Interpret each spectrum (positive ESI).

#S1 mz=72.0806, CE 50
strong (>30%): 55.0541 [C4H7+ (NH3 lost)] 72.0807 [precursor]
medium (5-30%): 57.0573
weak (<5%): 42.0338 44.0493 44.7673 49.9448 57.3236 65.1127
Interpretation: Ion formula C4H10N+; adduct and structure open. Possibly formed in the source. RT = 1.5 min

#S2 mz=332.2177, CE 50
strong (>30%): 58.0650 [C3H8N+] 91.0541 [C7H7+]
medium (5-30%): 240.2684
weak (<5%): 57.0697 65.0386 70.0651 74.0598 86.0963
Interpretation: Tentative composition C15H30N3O5+. This ion alone may not settle the call. The spectrum may be mixed. RT = 1.5 min

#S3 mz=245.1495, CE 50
strong (>30%): 86.0963 [C5H12N+ (C6H9NO4 lost)]
medium (5-30%): 69.0698 [C5H9+ (C6H12N2O4 lost)] 181.0972 [C9H13N2O2+ (C2H8O2 lost)]
weak (<5%): 70.0651 125.0708 132.1019
Interpretation: Likely formula C11H20N2O4 ([M+H]+, ion C11H21N2O4+). Likely class: Carboxylic acids and derivatives. The spectrum may be mixed. RT = 1.5 min

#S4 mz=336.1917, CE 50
strong (>30%): 72.0807 [C4H10N+] 120.0806 [C8H10N+] 228.4294
medium (5-30%): 73.5439 79.2122 216.3050 228.3991
Interpretation: Tentative composition C17H26N3O4+. RT = 1.5 min.
Structure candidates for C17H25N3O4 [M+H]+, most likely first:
  Phe-Val-Ala, CC(NC(=O)C(NC(=O)C(N)Cc1ccccc1)C(C)C)C(=O)O: 0.07
  Phe-Ala-Val, CC(NC(=O)C(N)Cc1ccccc1)C(=O)NC(C(=O)O)C(C)C: 0.04
  none of these: 0.89

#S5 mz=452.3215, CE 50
strong (>30%): 57.0697 [C4H9+] 87.8774 89.0595 [C4H9O2+] 155.0709 [C8H11O3+]
Interpretation: [M+NH4]+ of C22H42O8; best candidate, uncertain: Bis[2-(2-butoxyethoxy)ethyl] hexandioate, CCCCOCCOCCOC(=O)CCCCC(=O)OCCOCCOCCCC. This scan alone may not settle the call. RT = 1.5 min.
Structure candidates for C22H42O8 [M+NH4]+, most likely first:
  Bis[2-(2-butoxyethoxy)ethyl] hexandioate, CCCCOCCOCCOC(=O)CCCCC(=O)OCCOCCOCCCC: 0.68
  bis[2-[2-(2-methylpropoxy)ethoxy]ethyl] hexanedioate, CC(C)COCCOCCOC(=O)CCCCC(=O)OCCOCCOCC(C)C: 0.04
  none of these: 0.28

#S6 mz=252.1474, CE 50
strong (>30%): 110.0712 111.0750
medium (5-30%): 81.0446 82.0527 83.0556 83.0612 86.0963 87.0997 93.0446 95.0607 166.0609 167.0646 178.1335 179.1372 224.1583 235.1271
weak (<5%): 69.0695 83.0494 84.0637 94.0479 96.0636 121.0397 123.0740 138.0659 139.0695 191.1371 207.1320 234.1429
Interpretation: Low-mass fragments fit 110.0712 C5H8N3+, 95.0607 C5H7N2+, 93.0446 C5H5N2+, 86.0963 C5H12N+, 81.0446 C4H5N2+. Possible markers: 110.0712 (histidine immonium), 86.0963 (leucine or isoleucine immonium). The spectrum may be mixed. RT = 1.5 min

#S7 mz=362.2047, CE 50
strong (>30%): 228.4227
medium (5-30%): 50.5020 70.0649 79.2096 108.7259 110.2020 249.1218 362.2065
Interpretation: Tentative composition C17H29N3NaO4+. This scan alone may not settle the call. Much of the strong signal is not assigned to this ion. RT = 1.5 min

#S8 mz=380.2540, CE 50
strong (>30%): 136.0760 [C8H10NO+] 150.0912 [C9H12NO+] 221.1648 [C13H21N2O+ (C7H13NO3 lost)] 235.1806 [C14H23N2O+ (C6H11NO3 lost)]
medium (5-30%): 70.0653 [C4H8N+] 153.1027 [C8H13N2O+] 167.1182 [C9H15N2O+]
Interpretation: Tentative composition C20H34N3O4+. RT = 1.5 min

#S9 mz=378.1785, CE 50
strong (>30%): 82.0653 [C5H8N+] 110.0714 [C5H8N3+] 156.0763 [C6H10N3O2+] 180.0686 [C12H8N2+•] 195.1496 [C11H19N2O+ (C6H10KNO3 lost)] 219.1495 [C13H19N2O+ (C4H10KNO3 lost)] 221.1799
Interpretation: Likely formula C17H29N3O4 ([M+K]+, ion C17H29KN3O4+). This ion alone may not settle the call. RT = 1.5 min

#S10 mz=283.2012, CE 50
strong (>30%): 70.0650 [C4H8N+] 89.0598 123.0916 [C7H11N2+ (C8H16O3 lost)] 124.0954 140.1432 [C9H18N+ (C6H9NO3 lost)] 186.1480 [C10H20NO2+ (C5H7NO lost)]
medium (5-30%): 57.0701 [C4H9+] 72.0810 [C4H10N+]
Interpretation: Likely formula C15H26N2O3 ([M+H]+, ion C15H27N2O3+). Likely class: Carboxylic acids and derivatives. RT = 1.5 min

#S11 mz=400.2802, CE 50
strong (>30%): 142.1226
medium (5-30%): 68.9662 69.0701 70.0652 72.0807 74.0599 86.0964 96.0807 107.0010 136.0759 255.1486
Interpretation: Candidate ion formulas, none certain: C20H38N3O5+ 0.71. If right, neutral C20H37N3O5, [M+H]+. Under C20H38N3O5+: assigned ions: 142.1226 C8H16NO+, 136.0759 C8H10NO+, 96.0807 C6H10N+, 86.0964 C5H12N+, 74.0599 C3H8NO+, 72.0807 C4H10N+, 70.0652 C4H8N+, 69.0701 C5H9+. RT = 1.5 min

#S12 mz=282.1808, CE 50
strong (>30%): 123.0915 [C7H11N2+ (C7H13NO3 lost)]
medium (5-30%): 82.0649 [C5H8N+]
weak (<5%): 70.0649 [C4H8N+] 83.0728
Interpretation: Likely formula C14H23N3O3 ([M+H]+, ion C14H24N3O3+). Likely class: Carboxylic acids and derivatives. RT = 1.5 min

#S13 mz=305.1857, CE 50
strong (>30%): 56.0494 [C3H6N+] 91.0542 [C7H7+] 92.0574 112.1120 [C7H14N+ (C10H11NO3 lost)] 120.0806 [C8H10N+ (C9H15NO3 lost)] 146.0962 [C10H12N+ (C7H13NO3 lost)] 158.1174 [C8H16NO2+ (C9H9NO lost)]
medium (5-30%): 58.0649 [C3H8N+] 70.0652 [C4H8N+] 86.0963 [C5H12N+] 102.0546 [C4H8NO2+] 103.0543 [C8H7+] 105.0698 [C8H9+] 118.0652 [C8H8N+ (C9H17NO3 lost)] 129.0696 [C10H9+ (C7H16N2O3 lost)] 130.1225 [C7H16NO+ (C10H9NO2 lost)] 144.0815 [C10H10N+ (C7H15NO3 lost)] 212.2386 213.2410
weak (<5%): 59.0685 69.0695 [C5H9+] 79.0540 [C6H7+] 84.0807 [C5H10N+] 112.0755 117.0575 128.0623 131.0729 187.0889
Interpretation: Tentative composition C17H25N2O3+. Likely class: Carboxylic acids and derivatives. RT = 1.5 min.
Structure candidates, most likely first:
  Ethylaminobenzylmethylcarbonyl group, CCCCC(C(=O)O)N1CCNC(Cc2ccccc2)C1=O as [M+H]+: 0.22
  CC(C)CC(NCCNC(Cc1ccccc1)C(=O)O)C(=O)O as [M+H-H2O]+ (in silico): 0.04
  none of these: 0.74

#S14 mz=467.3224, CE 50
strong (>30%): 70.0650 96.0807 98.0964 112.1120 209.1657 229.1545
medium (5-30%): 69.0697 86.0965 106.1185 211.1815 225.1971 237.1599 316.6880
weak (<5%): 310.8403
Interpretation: Candidate ion formulas, none certain: C24H43N4O5+ 0.80. If right, neutral C24H42N4O5, [M+H]+. Under C24H43N4O5+: fragment formulas: 237.1599 C13H21N2O2+, 229.1545 C11H21N2O3+, 112.1120 C7H14N+, 98.0964 C6H12N+, 96.0807 C6H10N+, 86.0965 C5H12N+, 70.0650 C4H8N+, 69.0697 C5H9+. RT = 1.5 min

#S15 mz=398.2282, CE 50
strong (>30%): 70.0650 [C4H8N+] 126.0909 [C7H12NO+] 136.0759 [C8H10NO+] 205.1335 [C12H17N2O+ (C7H15NO5 lost)]
medium (5-30%): 94.0594 221.1652 [C13H21N2O+ (C6H11NO5 lost)] 328.3981
Interpretation: Tentative composition C19H32N3O6+. RT = 1.5 min.
Structure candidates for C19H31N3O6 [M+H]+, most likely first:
  CCCNC(=O)C1OC1C(=O)NC(C(=O)N1CCCC1C(=O)OC)C(C)CC: 0.10
  none of these: 0.90

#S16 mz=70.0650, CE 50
strong (>30%): 70.0650 [precursor]
weak (<5%): 42.0337 [C2H4N+ (C2H4 lost)] 43.0541 [C3H7+ (HCN lost)] 68.0493
Interpretation: Likely formula C4H7N ([M+H]+, ion C4H8N+). RT = 1.5 min.
Structure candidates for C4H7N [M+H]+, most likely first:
  1-Pyrroline, C1=NCCC1: 0.19
  none of these: 0.81

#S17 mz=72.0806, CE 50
strong (>30%): 55.0541 [C4H7+ (NH3 lost)] 72.0807 [precursor]
medium (5-30%): 57.0573
weak (<5%): 53.0386 54.8411 56.0495
Interpretation: Ion formula C4H10N+; adduct and structure open. Possibly formed in the source. RT = 1.5 min

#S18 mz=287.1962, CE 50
strong (>30%): 128.1069 [C7H14NO+ (C7H13NO3 lost)] 142.1225 [C8H16NO+ (C6H11NO3 lost)]
medium (5-30%): 55.0543 [C4H7+] 56.0494 [C3H6N+] 58.0650 [C3H8N+] 69.0697 [C5H9+] 70.0649 [C4H8N+] 71.0729 72.0809 [C4H10N+] 74.0599 [C3H8NO+] 82.0651 [C5H8N+] 84.0808 [C5H10N+] 86.0597 [C4H8NO+] 86.0963 [C5H12N+] 108.0808 [C7H10N+ (C7H17NO4 lost)] 110.0965 [C7H12N+ (C7H15NO4 lost)] 124.1122 [C8H14N+ (C6H13NO4 lost)] 140.1430 [C9H18N+ (C5H9NO4 lost)]
weak (<5%): 68.0495 [C4H6N+] 72.0447 84.0443 93.0700 [C7H9+ (C7H18N2O4 lost)] 100.0757 112.1120 [C7H14N+ (C7H13NO4 lost)] 120.0812 122.0959 126.0912 [C7H12NO+ (C7H15NO3 lost)] 155.1187
Interpretation: Likely formula C14H26N2O4 ([M+H]+, ion C14H27N2O4+). Likely class: Carboxylic acids and derivatives. RT = 1.5 min

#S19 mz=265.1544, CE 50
strong (>30%): 120.0807 [C8H10N+ (C6H11NO3 lost)]
medium (5-30%): 72.0808 [C4H10N+ (C10H11NO3 lost)] 103.0540 [C8H7+ (C6H14N2O3 lost)] 228.4081 228.4394
weak (<5%): 190.6754
Interpretation: [M+H]+ of C14H20N2O3; probably Phenylalanylvaline, CC(C)C(NC(=O)C(N)Cc1ccccc1)C(=O)O or a near isomer. Likely class: Carboxylic acids and derivatives. RT = 1.5 min.
Structure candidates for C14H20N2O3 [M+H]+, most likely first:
  Phenylalanylvaline, CC(C)C(NC(=O)C(N)Cc1ccccc1)C(=O)O: 0.79
  none of these: 0.21

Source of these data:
Sample origin: Escherichia coli
Mass spectrometer: Thermo Orbitrap Exploris 240
Time: 2 h
Dose: 4x MIC
Material: culture supernatant
Strain: clinical isolate
Run details: treatment: 4MIC CZA - 0MIC TGC; timepoint: 2h
Study: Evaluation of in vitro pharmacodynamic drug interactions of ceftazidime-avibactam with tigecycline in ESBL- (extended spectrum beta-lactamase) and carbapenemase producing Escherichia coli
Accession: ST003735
